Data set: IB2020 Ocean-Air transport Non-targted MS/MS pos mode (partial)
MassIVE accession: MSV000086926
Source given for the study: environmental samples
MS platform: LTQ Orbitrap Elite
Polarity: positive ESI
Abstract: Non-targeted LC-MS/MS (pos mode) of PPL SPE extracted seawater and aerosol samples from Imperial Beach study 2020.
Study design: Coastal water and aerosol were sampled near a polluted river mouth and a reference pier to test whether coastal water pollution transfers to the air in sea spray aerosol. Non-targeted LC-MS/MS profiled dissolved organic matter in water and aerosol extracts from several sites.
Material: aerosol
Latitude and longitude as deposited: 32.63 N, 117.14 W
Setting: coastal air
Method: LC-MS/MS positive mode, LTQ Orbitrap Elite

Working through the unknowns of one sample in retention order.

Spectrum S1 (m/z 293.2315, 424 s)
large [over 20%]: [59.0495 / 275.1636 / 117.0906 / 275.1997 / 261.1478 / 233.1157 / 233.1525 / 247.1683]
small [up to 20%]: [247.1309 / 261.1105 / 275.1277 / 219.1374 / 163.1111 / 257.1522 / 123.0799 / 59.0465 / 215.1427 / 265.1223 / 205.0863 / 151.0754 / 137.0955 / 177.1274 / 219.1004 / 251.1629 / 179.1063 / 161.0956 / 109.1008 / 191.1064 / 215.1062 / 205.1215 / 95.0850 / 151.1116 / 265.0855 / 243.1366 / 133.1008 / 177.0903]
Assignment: Ion formula probably C15H33O5+.

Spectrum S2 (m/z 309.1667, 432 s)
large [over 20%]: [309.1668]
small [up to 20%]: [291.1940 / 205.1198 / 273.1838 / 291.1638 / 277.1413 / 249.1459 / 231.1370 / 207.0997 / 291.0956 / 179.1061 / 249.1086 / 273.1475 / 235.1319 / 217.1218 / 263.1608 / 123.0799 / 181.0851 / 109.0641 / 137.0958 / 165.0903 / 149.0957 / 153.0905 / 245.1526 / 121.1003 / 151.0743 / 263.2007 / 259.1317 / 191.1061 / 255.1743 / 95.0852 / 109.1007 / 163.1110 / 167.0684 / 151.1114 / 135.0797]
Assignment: Ion formula probably C15H26NaO5+.
Peaks: 95.0852 C7H11+; 109.0641 C7H9O+; 109.1007 C8H13+; 121.1003 C9H13+ (loss of C6H13NaO5); 123.0799 C8H11O+ (loss of C7H15NaO4); 135.0797 C9H11O+ (loss of C6H15NaO4); 137.0958 C9H13O+ (loss of C6H13NaO4); 149.0957 C10H13O+ (loss of C5H13NaO4); 151.0743 C9H11O2+ (loss of C6H15NaO3); 151.1114 C10H15O+ (loss of C5H11NaO4); 153.0905 C9H13O2+ (loss of C6H13NaO3); 163.1110 C11H15O+ (loss of C4H11NaO4); 165.0903 C10H13O2+ (loss of C5H13NaO3); 179.1061 C11H15O2+ (loss of C4H11NaO3); 181.0851 C10H13O3+ (loss of C5H13NaO2); 191.1061 C12H15O2+ (loss of C3H11NaO3); 205.1198 C11H18NaO2+ (loss of C4H8O3); 217.1218 C14H17O2+ (loss of CH9NaO3); 231.1370 C15H19O2+ (loss of H7NaO3); 235.1319 C14H19O3+ (loss of CH7NaO2); 249.1086 C12H18NaO4+ (loss of C3H8O); 249.1459 C13H22NaO3+ (loss of C2H4O2); 263.1608 C14H24NaO3+ (loss of CH2O2); 277.1413 C14H22NaO4+ (loss of CH4O); 309.1668 C15H26NaO5+ (precursor)

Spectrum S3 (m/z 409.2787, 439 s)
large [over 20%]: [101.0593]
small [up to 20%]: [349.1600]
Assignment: Ion formula probably C20H41O8+. Another ion of the same compound would help confirm this.
Peaks: 101.0593 C5H9O2+

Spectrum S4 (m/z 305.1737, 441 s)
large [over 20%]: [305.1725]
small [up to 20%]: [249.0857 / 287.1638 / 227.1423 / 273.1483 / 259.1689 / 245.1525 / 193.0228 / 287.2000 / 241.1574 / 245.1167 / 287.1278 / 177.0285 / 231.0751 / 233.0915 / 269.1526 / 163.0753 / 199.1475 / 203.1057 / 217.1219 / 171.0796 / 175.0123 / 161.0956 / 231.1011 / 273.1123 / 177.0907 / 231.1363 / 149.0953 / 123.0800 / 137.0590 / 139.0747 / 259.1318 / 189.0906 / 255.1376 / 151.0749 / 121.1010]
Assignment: Ion C18H25O4+, likely [M+H]+ of C18H24O4; structure open.
Peaks: 121.1010 C9H13+ (loss of C9H12O4); 123.0800 C8H11O+ (loss of C10H14O3); 137.0590 C8H9O2+ (loss of C10H16O2); 139.0747 C8H11O2+ (loss of C10H14O2); 149.0953 C10H13O+ (loss of C8H12O3); 151.0749 C9H11O2+ (loss of C9H14O2); 161.0956 C11H13O+ (loss of C7H12O3); 163.0753 C10H11O2+ (loss of C8H14O2); 171.0796 C12H11O+ (loss of C6H14O3); 177.0907 C11H13O2+ (loss of C7H12O2); 189.0906 C12H13O2+ (loss of C6H12O2); 199.1475 C15H19+ (loss of C3H6O4); 203.1057 C13H15O2+ (loss of C5H10O2); 217.1219 C14H17O2+ (loss of C4H8O2); 227.1423 C16H19O+ (loss of C2H6O3); 231.1011 C14H15O3+ (loss of C4H10O); 231.1363 C15H19O2+ (loss of C3H6O2); 241.1574 C17H21O+ (loss of CH2O2 + H2O); 245.1167 C15H17O3+ (loss of C3H8O); 245.1525 C16H21O2+ (loss of C2H4O2); 255.1376 C17H19O2+ (loss of CH6O2); 259.1318 C16H19O3+ (loss of C2H6O); 259.1689 C17H23O2+ (loss of CH2O2); 269.1526 C18H21O2+ (loss of 2 H2O); 273.1483 C17H21O3+ (loss of CH4O); 287.1638 C18H23O3+ (loss of H2O); 305.1725 C18H25O4+ (precursor)

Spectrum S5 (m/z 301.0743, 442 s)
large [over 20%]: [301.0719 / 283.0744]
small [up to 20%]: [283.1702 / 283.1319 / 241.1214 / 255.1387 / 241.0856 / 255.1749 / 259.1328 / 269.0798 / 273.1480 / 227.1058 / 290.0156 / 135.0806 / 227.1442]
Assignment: Probably not a sample metabolite as such: calcium adduct ion, CaC12H20NO3Cl+.

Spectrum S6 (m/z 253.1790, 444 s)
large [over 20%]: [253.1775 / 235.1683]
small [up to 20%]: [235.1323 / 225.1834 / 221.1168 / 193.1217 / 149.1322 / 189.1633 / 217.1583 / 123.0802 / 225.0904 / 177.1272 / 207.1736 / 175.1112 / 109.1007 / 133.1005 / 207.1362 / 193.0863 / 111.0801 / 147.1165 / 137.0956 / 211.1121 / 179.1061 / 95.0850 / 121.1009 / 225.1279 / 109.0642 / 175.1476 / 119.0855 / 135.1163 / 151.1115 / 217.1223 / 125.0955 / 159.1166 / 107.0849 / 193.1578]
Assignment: Ion C15H25O3+, likely [M+H]+ of C15H24O3; structure open.
Peaks: 95.0850 C7H11+ (loss of C8H14O3); 107.0849 C8H11+ (loss of C7H14O3); 109.0642 C7H9O+ (loss of C8H16O2); 109.1007 C8H13+ (loss of C7H12O3); 111.0801 C7H11O+ (loss of C8H14O2); 119.0855 C9H11+ (loss of C6H14O3); 121.1009 C9H13+ (loss of C6H12O3); 123.0802 C8H11O+ (loss of C7H14O2); 125.0955 C8H13O+ (loss of C7H12O2); 133.1005 C10H13+ (loss of C5H12O3); 135.1163 C10H15+ (loss of C5H10O3); 137.0956 C9H13O+ (loss of C6H12O2); 147.1165 C11H15+ (loss of C4H10O3); 149.1322 C11H17+ (loss of C4H8O3); 151.1115 C10H15O+ (loss of C5H10O2); 159.1166 C12H15+ (loss of C3H10O3); 175.1112 C12H15O+ (loss of C3H10O2); 175.1476 C13H19+ (loss of C2H6O3); 177.1272 C12H17O+ (loss of C3H8O2); 179.1061 C11H15O2+ (loss of C4H10O); 189.1633 C14H21+ (loss of CH2O2 + H2O); 193.1217 C12H17O2+ (loss of C3H8O); 193.1578 C13H21O+ (loss of C2H4O2); 207.1362 C13H19O2+ (loss of C2H6O); 207.1736 C14H23O+ (loss of CH2O2); 217.1583 C15H21O+ (loss of 2 H2O); 225.1834 C14H25O2+ (loss of CO); 235.1683 C15H23O2+ (loss of H2O); 253.1775 C15H25O3+ (precursor)

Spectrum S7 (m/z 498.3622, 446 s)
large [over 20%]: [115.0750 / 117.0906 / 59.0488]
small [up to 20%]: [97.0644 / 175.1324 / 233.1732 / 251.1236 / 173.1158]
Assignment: Ion C24H52NO9+, likely [M+NH4]+ of C24H48O9; structure open.
Peaks: 59.0488 C3H7O+; 97.0644 C6H9O+; 115.0750 C6H11O2+; 117.0906 C6H13O2+; 175.1324 C9H19O3+; 233.1732 C12H25O4+

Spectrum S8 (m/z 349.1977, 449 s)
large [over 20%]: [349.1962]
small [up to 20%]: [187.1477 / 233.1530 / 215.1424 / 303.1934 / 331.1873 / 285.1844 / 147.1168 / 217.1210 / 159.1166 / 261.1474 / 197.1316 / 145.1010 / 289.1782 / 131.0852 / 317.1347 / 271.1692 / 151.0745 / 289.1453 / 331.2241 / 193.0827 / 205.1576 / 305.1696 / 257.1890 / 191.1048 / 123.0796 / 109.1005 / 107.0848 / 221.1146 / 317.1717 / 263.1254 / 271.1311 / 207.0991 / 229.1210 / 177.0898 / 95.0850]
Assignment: Mass differences fit H2O to 331.1873. Low-mass fragments fit 159.1166 C12H15+, 147.1168 C11H15+, 145.1010 C11H13+, 131.0852 C10H11+, 109.1005 C8H13+, 107.0848 C8H11+, 95.0850 C7H11+. Tentative formulas, best first: C18H30NaO5+, score 0.31.

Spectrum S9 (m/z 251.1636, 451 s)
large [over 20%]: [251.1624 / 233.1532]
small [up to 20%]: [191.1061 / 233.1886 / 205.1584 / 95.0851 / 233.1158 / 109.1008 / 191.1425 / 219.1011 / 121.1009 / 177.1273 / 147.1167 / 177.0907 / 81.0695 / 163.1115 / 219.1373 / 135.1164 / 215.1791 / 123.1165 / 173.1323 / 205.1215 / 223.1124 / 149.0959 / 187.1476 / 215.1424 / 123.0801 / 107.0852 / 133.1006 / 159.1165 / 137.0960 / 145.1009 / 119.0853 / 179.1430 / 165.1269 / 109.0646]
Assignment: Ion C15H23O3+, likely [M+H]+ of C15H22O3; structure open.
Peaks: 81.0695 C6H9+ (loss of C9H14O3); 95.0851 C7H11+ (loss of C8H12O3); 107.0852 C8H11+ (loss of C7H12O3); 109.0646 C7H9O+ (loss of C8H14O2); 109.1008 C8H13+ (loss of C7H10O3); 119.0853 C9H11+ (loss of C6H12O3); 121.1009 C9H13+ (loss of C6H10O3); 123.0801 C8H11O+ (loss of C7H12O2); 123.1165 C9H15+ (loss of C6H8O3); 133.1006 C10H13+ (loss of C5H10O3); 135.1164 C10H15+ (loss of C5H8O3); 137.0960 C9H13O+ (loss of C6H10O2); 145.1009 C11H13+ (loss of C4H10O3); 147.1167 C11H15+ (loss of C4H8O3); 149.0959 C10H13O+ (loss of C5H10O2); 159.1165 C12H15+ (loss of C3H8O3); 163.1115 C11H15O+ (loss of C4H8O2); 165.1269 C11H17O+ (loss of C4H6O2); 173.1323 C13H17+ (loss of C2H6O3); 177.0907 C11H13O2+ (loss of C4H10O); 177.1273 C12H17O+ (loss of C3H6O2); 179.1430 C12H19O+ (loss of C3H4O2); 187.1476 C14H19+ (loss of CH2O2 + H2O); 191.1061 C12H15O2+ (loss of C3H8O); 191.1425 C13H19O+ (loss of C2H4O2); 205.1215 C13H17O2+ (loss of C2H6O); 205.1584 C14H21O+ (loss of CH2O2); 215.1424 C15H19O+ (loss of 2 H2O); 219.1373 C14H19O2+ (loss of CH4O); 233.1532 C15H21O2+ (loss of H2O); 251.1624 C15H23O3+ (precursor)

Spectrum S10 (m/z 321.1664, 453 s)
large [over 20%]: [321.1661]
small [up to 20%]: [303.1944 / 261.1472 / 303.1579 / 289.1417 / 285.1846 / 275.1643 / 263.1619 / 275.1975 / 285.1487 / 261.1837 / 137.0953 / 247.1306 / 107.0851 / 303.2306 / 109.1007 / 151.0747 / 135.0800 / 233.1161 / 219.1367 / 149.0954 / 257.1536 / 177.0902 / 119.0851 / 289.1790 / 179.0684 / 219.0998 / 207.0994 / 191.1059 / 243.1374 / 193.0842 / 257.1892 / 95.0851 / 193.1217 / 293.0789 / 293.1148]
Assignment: Ion C16H26NaO5+, likely [M+Na]+ of C16H26O5; structure open.

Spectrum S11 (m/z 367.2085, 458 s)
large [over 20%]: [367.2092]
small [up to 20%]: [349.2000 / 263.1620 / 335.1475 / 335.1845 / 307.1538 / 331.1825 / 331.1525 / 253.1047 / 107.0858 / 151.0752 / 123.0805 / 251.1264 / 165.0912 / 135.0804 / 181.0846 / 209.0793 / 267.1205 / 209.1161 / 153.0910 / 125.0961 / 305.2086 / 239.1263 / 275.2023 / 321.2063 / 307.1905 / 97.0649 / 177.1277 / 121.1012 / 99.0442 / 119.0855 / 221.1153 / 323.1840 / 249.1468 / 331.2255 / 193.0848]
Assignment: Ion formula probably C18H32NaO6+. This scan alone may not settle the call.
Peaks: 97.0649 C6H9O+; 99.0442 C5H7O2+; 107.0858 C8H11+; 119.0855 C9H11+; 121.1012 C9H13+; 123.0805 C8H11O+; 125.0961 C8H13O+; 135.0804 C9H11O+; 151.0752 C9H11O2+; 153.0910 C9H13O2+; 165.0912 C10H13O2+; 177.1277 C12H17O+ (loss of C6H15NaO5); 181.0846 C10H13O3+ (loss of C8H19NaO3); 193.0848 C11H13O3+ (loss of C7H19NaO3); 209.1161 C12H17O3+ (loss of C6H15NaO3); 239.1263 C13H19O4+ (loss of C5H13NaO2); 249.1468 C15H21O3+ (loss of C3H11NaO3); 253.1047 C11H18NaO5+ (loss of C7H14O); 267.1205 C12H20NaO5+ (loss of C6H12O); 305.2086 C17H30NaO3+ (loss of CH2O3); 307.1905 C18H27O4+ (loss of H5NaO2); 367.2092 C18H32NaO6+ (precursor)

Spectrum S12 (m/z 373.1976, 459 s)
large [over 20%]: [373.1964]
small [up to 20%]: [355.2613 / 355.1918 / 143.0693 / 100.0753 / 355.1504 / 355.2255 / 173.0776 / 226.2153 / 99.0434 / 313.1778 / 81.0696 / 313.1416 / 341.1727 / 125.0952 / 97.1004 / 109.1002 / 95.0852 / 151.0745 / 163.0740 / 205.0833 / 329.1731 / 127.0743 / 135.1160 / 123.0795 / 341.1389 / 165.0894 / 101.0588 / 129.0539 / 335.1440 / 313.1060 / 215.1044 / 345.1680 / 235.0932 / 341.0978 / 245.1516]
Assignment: Ion formula probably C20H30NaO5+.

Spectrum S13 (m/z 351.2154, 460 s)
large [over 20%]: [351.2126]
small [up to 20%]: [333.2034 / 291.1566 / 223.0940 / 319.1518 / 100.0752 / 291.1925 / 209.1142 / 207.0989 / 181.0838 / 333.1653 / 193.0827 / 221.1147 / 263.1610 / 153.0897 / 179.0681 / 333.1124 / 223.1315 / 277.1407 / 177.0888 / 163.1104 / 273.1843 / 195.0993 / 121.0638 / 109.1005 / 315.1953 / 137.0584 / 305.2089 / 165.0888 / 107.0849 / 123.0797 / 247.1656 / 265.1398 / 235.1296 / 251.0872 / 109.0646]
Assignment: Mass differences fit H2O to 333.2034, CH2O2 to 305.2089, C2H4O2 to 291.1925. Low-mass fragments fit 109.1005 C8H13+, 109.0646 C7H9O+, 107.0849 C8H11+.

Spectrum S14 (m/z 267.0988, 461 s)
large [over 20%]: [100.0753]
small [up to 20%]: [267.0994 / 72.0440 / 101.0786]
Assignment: Low-mass fragments fit 100.0753 C5H10NO+, 72.0440 C3H6NO+.

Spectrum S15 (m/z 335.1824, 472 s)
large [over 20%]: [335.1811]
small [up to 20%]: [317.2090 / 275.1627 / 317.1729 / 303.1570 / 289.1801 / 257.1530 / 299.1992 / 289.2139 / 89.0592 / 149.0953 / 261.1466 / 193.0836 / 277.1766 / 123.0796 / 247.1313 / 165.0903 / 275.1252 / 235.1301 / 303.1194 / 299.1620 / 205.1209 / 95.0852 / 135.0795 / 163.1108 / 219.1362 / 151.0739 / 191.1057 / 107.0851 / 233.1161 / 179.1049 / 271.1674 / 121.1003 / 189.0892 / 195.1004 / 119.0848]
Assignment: Ion formula C17H28NaO5+; adduct and structure open. Another ion of the same compound would help confirm this.
Peaks: 95.0852 C7H11+; 107.0851 C8H11+; 119.0848 C9H11+; 121.1003 C9H13+; 123.0796 C8H11O+; 135.0795 C9H11O+; 149.0953 C10H13O+ (loss of C7H15NaO4); 151.0739 C9H11O2+ (loss of C8H17NaO3); 163.1108 C11H15O+ (loss of C6H13NaO4); 165.0903 C10H13O2+ (loss of C7H15NaO3); 191.1057 C12H15O2+ (loss of C5H13NaO3); 193.0836 C9H14NaO3+ (loss of C8H14O2); 195.1004 C11H15O3+ (loss of C6H13NaO2); 205.1209 C13H17O2+ (loss of C4H11NaO3); 219.1362 C14H19O2+ (loss of C3H9NaO3); 233.1161 C14H17O3+ (loss of C3H11NaO2); 235.1301 C12H20NaO3+ (loss of C5H8O2); 247.1313 C15H19O3+ (loss of C2H9NaO2); 257.1530 C17H21O2+ (loss of H7NaO3); 275.1252 C14H20NaO4+ (loss of C3H8O); 275.1627 C17H23O3+ (loss of H5NaO2); 277.1766 C15H26NaO3+ (loss of C2H2O2); 303.1570 C16H24NaO4+ (loss of CH4O); 317.1729 C17H26NaO4+ (loss of H2O); 335.1811 C17H28NaO5+ (precursor)

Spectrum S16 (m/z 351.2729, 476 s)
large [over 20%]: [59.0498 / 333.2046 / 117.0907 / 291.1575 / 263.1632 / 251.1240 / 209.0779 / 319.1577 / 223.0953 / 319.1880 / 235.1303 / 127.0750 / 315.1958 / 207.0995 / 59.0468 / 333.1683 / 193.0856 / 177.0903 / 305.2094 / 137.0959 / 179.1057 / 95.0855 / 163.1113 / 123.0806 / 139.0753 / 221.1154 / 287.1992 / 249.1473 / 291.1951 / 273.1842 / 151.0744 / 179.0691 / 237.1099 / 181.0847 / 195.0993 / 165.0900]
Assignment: Ion formula probably C18H39O6+. This scan alone may not settle the call.
